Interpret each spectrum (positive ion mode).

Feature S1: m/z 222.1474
53.9600 6
59.0518 9
83.0946 6
84.0811 8 C5H10N+
91.0542 100 C7H7+
92.0574 18
93.0700 6 C7H9+
107.0725 9
109.1007 5 C8H13+
119.0840 5
121.0278 7 C7H5O2+
123.0801 8 C8H11O+ (loss of C5H9NO)
129.1031 15
130.0244 7
130.0848 19
139.1100 6
146.0608 7
146.0959 7 C10H12N+ (loss of C3H8O2)
160.1119 8 C11H14N+ (loss of C2H6O2)
162.1295 7
185.1306 5
205.1207 9 C13H17O2+ (loss of NH3)
What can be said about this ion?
Tentative composition C13H20NO2+. Observed at 1223 s.

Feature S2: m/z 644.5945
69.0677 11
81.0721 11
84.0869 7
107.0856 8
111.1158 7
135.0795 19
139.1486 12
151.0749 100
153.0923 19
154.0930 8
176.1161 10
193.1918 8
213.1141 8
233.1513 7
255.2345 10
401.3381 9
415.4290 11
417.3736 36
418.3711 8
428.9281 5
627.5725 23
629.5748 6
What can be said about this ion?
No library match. Tentative formulas, best first: C42H78NO3+ (54% of fragment height). Top candidate: [M+H]+ of C42H77NO3. Assuming C42H78NO3+: peaks explained: 627.5725 C42H75O3+, 417.3736 C28H49O2+, 415.4290 C30H55+, 151.0749 C9H11O2+, 139.1486 C10H19+, 135.0795 C9H11O+, 111.1158 C8H15+, 107.0856 C8H11+. Observed at 1255 s.

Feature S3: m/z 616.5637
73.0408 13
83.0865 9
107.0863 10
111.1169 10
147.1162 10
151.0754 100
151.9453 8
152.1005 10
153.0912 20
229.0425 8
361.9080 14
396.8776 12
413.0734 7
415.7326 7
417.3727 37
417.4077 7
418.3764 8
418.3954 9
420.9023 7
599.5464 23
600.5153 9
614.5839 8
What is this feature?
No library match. Tentative formulas, best first: C40H74NO3+ (44% of fragment height). Low-mass fragments fit 147.1162 C11H15+, 111.1169 C8H15+, 107.0863 C8H11+. Observed at 1227 s.

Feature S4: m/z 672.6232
59.0590 9
83.0674 12
83.0839 11
85.0275 10 C4H5O2+
97.1135 12
121.8938 8
125.1342 9
135.0788 18
147.0019 12
151.0750 100 C9H11O2+
152.0744 8
153.0910 24 C9H13O2+
153.1258 9
165.0544 8 C9H9O3+
260.9518 14
267.2935 11
305.2184 9
355.0650 8
401.3046 11
417.3754 61
655.6054 29 C44H79O3+ (loss of NH3)
656.6073 13
What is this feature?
[M+NH4]+ of C44H78O3; a weak lead is CCCCCCCCCCCCCCCC(=O)Oc1cc2c(c(C)c1C)OC(C)(CCCC(C)CCCC(C)CCCC(C)C)CC2 or something close to it. This scan alone may not settle the call. Observed at 1280 s.
Chance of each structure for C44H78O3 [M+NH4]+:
  CCCCCCCCCCCCCCCC(=O)Oc1cc2c(c(C)c1C)OC(C)(CCCC(C)CCCC(C)CCCC(C)C)CC2, p=0.20
  CCCCCCCCCCCCCCCC(=O)Oc1cc2c(c(C)c1C)OC(C)C(CCCC(C)CCCC(C)CCCC(C)C)C2, p=0.07
  CCCCCCCCCCCCCCCCC1(C)CCc2cc(OC(=O)CCCCCCCCCCCCCCC)c(C)c(C)c2O1 (in silico), p=0.05
  CCCCCCCCCCCCCCCC(=O)Oc1cc(C)c2c(c1C)CCC(C)(CCCC(C)CCCC(C)CCCC(C)C)O2 (in silico), p=0.03
  something else, p=0.65

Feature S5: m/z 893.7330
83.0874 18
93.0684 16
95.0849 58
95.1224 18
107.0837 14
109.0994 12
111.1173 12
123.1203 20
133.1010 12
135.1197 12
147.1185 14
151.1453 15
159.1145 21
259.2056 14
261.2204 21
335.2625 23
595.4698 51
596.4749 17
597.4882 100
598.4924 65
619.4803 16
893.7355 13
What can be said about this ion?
Tentative composition C57H98NO6+. Observed at 1221 s.

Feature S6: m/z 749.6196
83.0846 12 C6H11+
93.0701 17 C7H9+
95.0849 14 C7H11+
96.0881 13
107.0867 17
109.1003 20 C8H13+
121.1015 30 C9H13+
123.1168 41 C9H15+
135.1188 25
137.1335 15
147.1160 34 C11H15+
149.1328 30 C11H17+
151.0751 100 C9H11O2+
152.0777 17
175.1474 12 C13H19+
177.1649 16
203.1072 26 C13H15O2+
231.1361 19
271.1702 12 C18H23O2+
273.1834 12 C18H25O2+
327.2327 12 C22H31O2+
749.6244 84 C53H81O2+ (precursor)
Best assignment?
Tentative composition C53H81O2+. Observed at 1256 s.
Chance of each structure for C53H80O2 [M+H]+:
  Plastoquinone, CC(C)=CCCC(C)=CCCC(C)=CCCC(C)=CCCC(C)=CCCC(C)=CCCC(C)=CCCC(C)=CCCC(C)=CCC1=CC(=O)C(C)=C(C)C1=O, p=0.43
  something else, p=0.57

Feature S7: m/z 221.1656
58.0673 6
64.9790 8
65.0375 5 C5H5+
69.0755 6
86.0959 5 C5H12N+
91.0543 100 C7H7+
92.0562 17
105.0689 4
115.0561 6
120.0876 4
121.0897 5
128.1564 4
129.1023 22 C6H13N2O+ (loss of C7H8)
130.0876 5
145.1025 4
163.1125 8 C11H15O+ (loss of C2H6N2)
164.1065 5 C10H14NO+ (loss of C3H7N)
184.1677 3
191.9896 5
Which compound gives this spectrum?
Tentative composition C13H21N2O+. Observed at 1275 s.

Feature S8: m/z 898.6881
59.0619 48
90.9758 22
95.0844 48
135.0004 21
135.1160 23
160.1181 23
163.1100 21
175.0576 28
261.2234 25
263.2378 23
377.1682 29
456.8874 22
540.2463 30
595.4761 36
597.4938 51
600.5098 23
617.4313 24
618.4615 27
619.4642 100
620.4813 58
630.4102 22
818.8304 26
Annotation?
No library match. Formula: undetermined. Low-mass fragments fit 135.1160 C10H15+. Observed at 1223 s.

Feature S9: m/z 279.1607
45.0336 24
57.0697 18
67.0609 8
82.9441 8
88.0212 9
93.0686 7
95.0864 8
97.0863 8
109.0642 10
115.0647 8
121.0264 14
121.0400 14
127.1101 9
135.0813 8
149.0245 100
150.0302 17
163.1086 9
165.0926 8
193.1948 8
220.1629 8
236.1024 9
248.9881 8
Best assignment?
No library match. Formula: undetermined. Low-mass fragments fit 95.0864 C7H11+, 57.0697 C4H9+, 45.0336 C2H5O+. Observed at 1250 s.

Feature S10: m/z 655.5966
69.0695 12 C5H9+
83.0880 9
84.0884 6
93.0684 8
133.0849 6
135.0820 7
139.0698 6
139.1488 6 C10H19+
151.0755 100 C9H11O2+
152.0787 13
153.0927 10
193.0823 6
231.1964 7 C13H27O3+
308.9394 6
377.3012 6
383.3206 6
389.3174 8
399.3709 7
417.3733 53 C28H49O2+
418.3802 16 C28H50O2+•
513.2856 6
623.1207 6
Identity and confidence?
Tentative composition C44H79O3+. This scan alone may not settle the call. Observed at 1280 s.
Chance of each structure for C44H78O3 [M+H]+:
  CCCCCCCCCCCCCCCC(=O)Oc1cc2c(c(C)c1C)OC(C)(CCCC(C)CCCC(C)CCCC(C)C)CC2, p=0.13
  CCCCCCCCCCCCCCCC(=O)Oc1cc2c(c(C)c1C)OC(C)C(CCCC(C)CCCC(C)CCCC(C)C)C2, p=0.13
  something else, p=0.74

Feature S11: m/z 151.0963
45.0333 100 C2H5O+
51.0224 12 C4H3+
58.0813 10
73.0652 9 C4H9O+ (loss of C2H6O3)
79.0538 7 C6H7+ (loss of H8O4)
95.0489 10
107.0756 12
122.0971 9
Best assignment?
Ion C6H15O4+, likely [M+H]+ of C6H14O4; structure open. Observed at 1307 s.

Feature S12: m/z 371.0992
57.0797 24
71.0858 12 C5H11+
73.0493 39
83.0861 13 C6H11+
88.0734 11
91.0546 22 C7H7+
95.0513 12
101.0597 14 C5H9O2+
111.0435 28 C6H7O2+
112.0445 12
129.0543 100 C6H9O3+
133.1009 10 C10H13+
147.0654 19 C6H11O4+
164.0796 12
247.1246 13
247.1470 10
248.9910 13 C7H6ClN2O6+
263.1426 10
267.0301 12 C15H8ClN2O+
268.9995 10
285.0071 10
309.1654 14
What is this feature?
Tentative composition C16H20ClN2O6+. Observed at 1277 s.

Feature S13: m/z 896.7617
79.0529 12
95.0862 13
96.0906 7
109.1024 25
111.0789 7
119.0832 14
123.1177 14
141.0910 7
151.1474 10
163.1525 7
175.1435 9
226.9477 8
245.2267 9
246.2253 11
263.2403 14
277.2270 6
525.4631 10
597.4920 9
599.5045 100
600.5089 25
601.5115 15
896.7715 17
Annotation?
Composition C57H102NO6+; not identified further. This scan alone may not settle the call. Observed at 1251 s.

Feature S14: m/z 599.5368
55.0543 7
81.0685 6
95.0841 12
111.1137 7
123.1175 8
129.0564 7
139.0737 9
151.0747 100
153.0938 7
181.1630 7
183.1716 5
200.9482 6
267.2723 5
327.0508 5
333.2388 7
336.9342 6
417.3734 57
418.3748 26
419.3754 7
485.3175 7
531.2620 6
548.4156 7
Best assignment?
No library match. Formula: undetermined. Low-mass fragments fit 123.1175 C9H15+, 55.0543 C4H7+. Observed at 1229 s.

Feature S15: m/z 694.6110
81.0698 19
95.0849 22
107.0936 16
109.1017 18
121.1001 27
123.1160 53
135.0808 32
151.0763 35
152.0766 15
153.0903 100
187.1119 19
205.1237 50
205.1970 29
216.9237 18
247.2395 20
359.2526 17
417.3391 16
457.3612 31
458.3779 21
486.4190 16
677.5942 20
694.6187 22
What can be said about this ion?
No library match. Formula: undetermined. Low-mass fragments fit 135.0808 C9H11O+, 123.1160 C9H15+, 109.1017 C8H13+, 95.0849 C7H11+, 81.0698 C6H9+. Observed at 1258 s.

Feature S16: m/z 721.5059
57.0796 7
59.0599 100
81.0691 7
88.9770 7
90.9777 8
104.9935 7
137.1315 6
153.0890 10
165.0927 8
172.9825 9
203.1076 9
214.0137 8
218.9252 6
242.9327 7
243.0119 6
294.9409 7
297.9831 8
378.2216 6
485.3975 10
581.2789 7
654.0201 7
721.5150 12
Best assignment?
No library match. Formula: undetermined. Low-mass fragments fit 81.0691 C6H9+, 59.0599 C2H7N2+. Observed at 1277 s.

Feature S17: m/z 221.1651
57.0596 10
65.0384 13 C5H5+
80.9477 8
86.0953 15 C5H12N+
89.0390 6 C7H5+
91.0538 100 C7H7+
91.0905 18
92.0582 16
105.0312 6
121.1144 15
129.1065 13
130.0861 19
134.0925 13
162.1261 16
202.0930 5
Best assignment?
Composition C13H21N2O+; not identified further. This scan alone may not settle the call. Observed at 1222 s.

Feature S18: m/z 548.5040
57.0686 11
81.0682 9
82.9450 9
85.1006 12 C6H13+
96.9250 7
107.0494 43 C7H7O+
111.0772 10
149.0602 100 C9H9O2+
155.9620 10
163.1098 36
167.0715 16
177.1092 10
200.1149 12
205.1226 15 C13H17O2+
216.9241 8
219.1699 10
220.1773 10
353.0985 12
397.9863 11
419.3474 37
420.3608 13 C27H48O3+•
475.4225 18
What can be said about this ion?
[M+NH4]+ of C35H62O3; a weak lead is Irganox 1076, CCCCCCCCCCCCCCCCCCOC(=O)CCc1cc(C(C)(C)C)c(O)c(C(C)(C)C)c1 or something close to it. This scan alone may not settle the call. Observed at 1228 s.
Chance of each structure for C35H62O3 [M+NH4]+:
  Irganox 1076, CCCCCCCCCCCCCCCCCCOC(=O)CCc1cc(C(C)(C)C)c(O)c(C(C)(C)C)c1, p=0.61
  octadecyl 3-(2,3-ditert-butyl-4-hydroxyphenyl)propanoate, CCCCCCCCCCCCCCCCCCOC(=O)CCc1ccc(O)c(C(C)(C)C)c1C(C)(C)C, p=0.04
  something else, p=0.35

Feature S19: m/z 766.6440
69.0701 8 C5H9+
81.0699 38 C6H9+
95.0858 36 C7H11+
107.0858 29 C8H11+
109.1013 40 C8H13+
121.1004 30 C9H13+
123.1176 38 C9H15+
135.1168 14 C10H15+
137.1334 24
147.1156 14
149.1320 36 C11H17+
151.0753 100 C9H11O2+
161.1310 8
163.1479 19 C12H19+
165.0924 9
177.1647 21
189.1627 11 C14H21+
191.1072 12 C12H15O2+
217.1223 13 C14H17O2+
217.1959 8 C16H25+
229.1209 9 C15H17O2+
766.6491 15 C53H84NO2+ (precursor)
What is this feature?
Tentatively Plastoquinone, CC(C)=CCCC(C)=CCCC(C)=CCCC(C)=CCCC(C)=CCCC(C)=CCCC(C)=CCCC(C)=CCCC(C)=CCC1=CC(=O)C(C)=C(C)C1=O (C53H80O2, [M+NH4]+). Observed at 1255 s.
Chance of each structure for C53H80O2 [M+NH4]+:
  Plastoquinone, CC(C)=CCCC(C)=CCCC(C)=CCCC(C)=CCCC(C)=CCCC(C)=CCCC(C)=CCCC(C)=CCCC(C)=CCC1=CC(=O)C(C)=C(C)C1=O, p=0.64
  something else, p=0.36

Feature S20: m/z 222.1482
45.0321 9
56.0488 7 C3H6N+
81.9785 8
91.0545 100 C7H7+
92.0558 8
107.0728 8
125.0209 11
130.0886 6
131.0930 12
146.0973 10
149.0226 6
155.9720 6
162.1249 9
175.1269 12
184.9772 5
205.1350 6
Best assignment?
Tentative composition C13H20NO2+. Observed at 1301 s.

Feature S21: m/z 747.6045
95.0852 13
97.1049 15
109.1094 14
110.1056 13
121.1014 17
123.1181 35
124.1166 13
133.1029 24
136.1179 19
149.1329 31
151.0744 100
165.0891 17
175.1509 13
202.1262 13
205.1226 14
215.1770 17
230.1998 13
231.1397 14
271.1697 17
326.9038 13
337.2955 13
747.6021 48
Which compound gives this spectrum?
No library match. Formula: undetermined. Low-mass fragments fit 149.1329 C11H17+, 121.1014 C9H13+, 95.0852 C7H11+. Observed at 1324 s.

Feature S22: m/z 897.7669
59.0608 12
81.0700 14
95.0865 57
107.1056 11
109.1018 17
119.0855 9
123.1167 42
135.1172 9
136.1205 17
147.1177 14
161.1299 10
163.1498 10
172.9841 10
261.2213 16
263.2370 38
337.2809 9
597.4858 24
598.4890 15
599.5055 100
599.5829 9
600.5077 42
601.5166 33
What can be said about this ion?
Tentative composition C57H102NO6+. Observed at 1255 s.

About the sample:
Instrument: Bruker Daltonics maXis series
Preparation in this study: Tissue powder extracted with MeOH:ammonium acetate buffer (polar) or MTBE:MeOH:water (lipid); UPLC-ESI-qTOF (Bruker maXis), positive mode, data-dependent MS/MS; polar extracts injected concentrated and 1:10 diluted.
Run type: pooled QC
Method: diluted 1:10 injection, positive mode
Study: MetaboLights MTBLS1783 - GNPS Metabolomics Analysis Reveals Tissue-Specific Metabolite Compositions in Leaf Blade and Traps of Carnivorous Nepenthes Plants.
